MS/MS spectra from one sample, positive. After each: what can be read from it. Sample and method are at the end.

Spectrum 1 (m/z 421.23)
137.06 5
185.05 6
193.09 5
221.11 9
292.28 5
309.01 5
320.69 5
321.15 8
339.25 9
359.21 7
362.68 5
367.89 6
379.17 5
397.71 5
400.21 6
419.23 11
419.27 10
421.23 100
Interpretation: Tentative composition C18H39NaO7P+. A better scan would help confirm this. tR 5.7 min.

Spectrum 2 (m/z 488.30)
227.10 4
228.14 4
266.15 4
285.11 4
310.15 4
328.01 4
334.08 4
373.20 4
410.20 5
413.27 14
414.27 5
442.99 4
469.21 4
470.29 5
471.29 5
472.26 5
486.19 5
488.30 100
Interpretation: Tentative composition C26H43NNaO6+. tR 3.0 min.

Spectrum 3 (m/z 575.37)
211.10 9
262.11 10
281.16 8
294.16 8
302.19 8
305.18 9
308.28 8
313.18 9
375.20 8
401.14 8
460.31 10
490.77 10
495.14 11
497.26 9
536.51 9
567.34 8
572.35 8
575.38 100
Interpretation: Tentative composition C28H56NaO10+. Another ion of the same compound would help confirm this. tR 6.0 min.

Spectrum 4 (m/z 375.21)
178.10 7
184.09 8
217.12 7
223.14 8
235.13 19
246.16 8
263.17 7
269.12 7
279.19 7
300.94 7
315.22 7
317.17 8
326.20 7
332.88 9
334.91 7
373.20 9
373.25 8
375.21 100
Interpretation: Tentative composition C20H32NaO5+. Another ion of the same compound would help confirm this. tR 4.8 min.

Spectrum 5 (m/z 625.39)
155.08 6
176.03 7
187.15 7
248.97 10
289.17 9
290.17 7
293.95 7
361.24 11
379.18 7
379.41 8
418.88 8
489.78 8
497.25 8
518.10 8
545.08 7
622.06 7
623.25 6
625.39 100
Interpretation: Tentative composition C32H58NaO10+. Another ion of the same compound would help confirm this. tR 5.4 min.

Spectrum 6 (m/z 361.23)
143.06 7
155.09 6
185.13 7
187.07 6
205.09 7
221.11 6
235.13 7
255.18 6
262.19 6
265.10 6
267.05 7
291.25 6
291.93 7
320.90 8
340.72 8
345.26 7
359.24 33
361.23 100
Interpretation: Tentative composition C22H33O4+. A better scan would help confirm this. tR 4.2 min.

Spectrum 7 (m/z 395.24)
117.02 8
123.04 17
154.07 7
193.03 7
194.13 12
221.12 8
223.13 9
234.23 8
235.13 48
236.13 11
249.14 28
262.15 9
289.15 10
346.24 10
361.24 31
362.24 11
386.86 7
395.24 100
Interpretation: Tentative composition C20H36NaO6+. tR 5.9 min.

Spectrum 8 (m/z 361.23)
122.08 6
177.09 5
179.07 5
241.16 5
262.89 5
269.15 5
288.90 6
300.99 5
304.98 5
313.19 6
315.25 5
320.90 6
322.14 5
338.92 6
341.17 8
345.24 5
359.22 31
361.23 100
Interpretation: Tentative composition C20H34NaO4+. Another ion of the same compound would help confirm this. tR 5.4 min.

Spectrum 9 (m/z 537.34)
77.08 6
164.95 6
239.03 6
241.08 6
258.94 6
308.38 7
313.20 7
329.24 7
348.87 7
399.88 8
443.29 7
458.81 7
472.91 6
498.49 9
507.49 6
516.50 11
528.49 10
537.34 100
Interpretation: Tentative composition C28H50NaO8+. A better scan would help confirm this. tR 5.4 min.

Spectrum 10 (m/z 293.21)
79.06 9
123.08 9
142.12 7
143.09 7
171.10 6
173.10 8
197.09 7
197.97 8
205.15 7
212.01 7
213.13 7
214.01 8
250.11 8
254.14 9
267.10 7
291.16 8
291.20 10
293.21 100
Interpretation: Tentative composition C16H30NaO3+. Another ion of the same compound would help confirm this. tR 5.4 min.

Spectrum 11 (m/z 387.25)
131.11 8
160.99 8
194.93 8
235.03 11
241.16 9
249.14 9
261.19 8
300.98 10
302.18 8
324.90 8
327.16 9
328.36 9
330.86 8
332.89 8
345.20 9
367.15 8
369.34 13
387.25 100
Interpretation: Ion formula C22H36NaO4+; adduct and structure open. A better scan would help confirm this. tR 5.2 min.

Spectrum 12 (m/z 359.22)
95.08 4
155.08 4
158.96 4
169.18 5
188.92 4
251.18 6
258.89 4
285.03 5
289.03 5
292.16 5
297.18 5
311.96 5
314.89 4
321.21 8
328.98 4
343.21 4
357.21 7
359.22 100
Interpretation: Tentative composition C22H31O4+. A better scan would help confirm this. tR 5.0 min.

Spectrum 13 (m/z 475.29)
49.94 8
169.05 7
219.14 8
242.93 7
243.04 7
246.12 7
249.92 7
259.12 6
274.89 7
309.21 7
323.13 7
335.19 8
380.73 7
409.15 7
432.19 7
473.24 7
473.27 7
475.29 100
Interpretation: Tentative composition C22H44NaO9+. Another ion of the same compound would help confirm this. tR 3.5 min.

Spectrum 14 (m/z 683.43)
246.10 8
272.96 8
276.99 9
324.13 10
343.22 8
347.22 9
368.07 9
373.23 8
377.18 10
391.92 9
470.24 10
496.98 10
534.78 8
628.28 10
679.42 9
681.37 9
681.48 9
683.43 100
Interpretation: Tentative composition C35H64NaO11+. Another ion of the same compound would help confirm this. tR 6.1 min.

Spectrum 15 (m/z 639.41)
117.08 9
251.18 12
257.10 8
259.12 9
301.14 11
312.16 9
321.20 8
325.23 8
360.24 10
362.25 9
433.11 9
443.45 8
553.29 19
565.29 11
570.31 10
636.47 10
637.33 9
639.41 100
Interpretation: Tentative composition C33H60NaO10+. Another ion of the same compound would help confirm this. tR 6.1 min.

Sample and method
Sample origin: Cyanobacteria
Mass spectrometer: maXis
Preparation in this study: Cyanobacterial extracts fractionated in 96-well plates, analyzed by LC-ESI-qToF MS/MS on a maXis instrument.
Method: LC-ESI-qToF MS/MS, maXis
Title: Cyanobacteria
Repository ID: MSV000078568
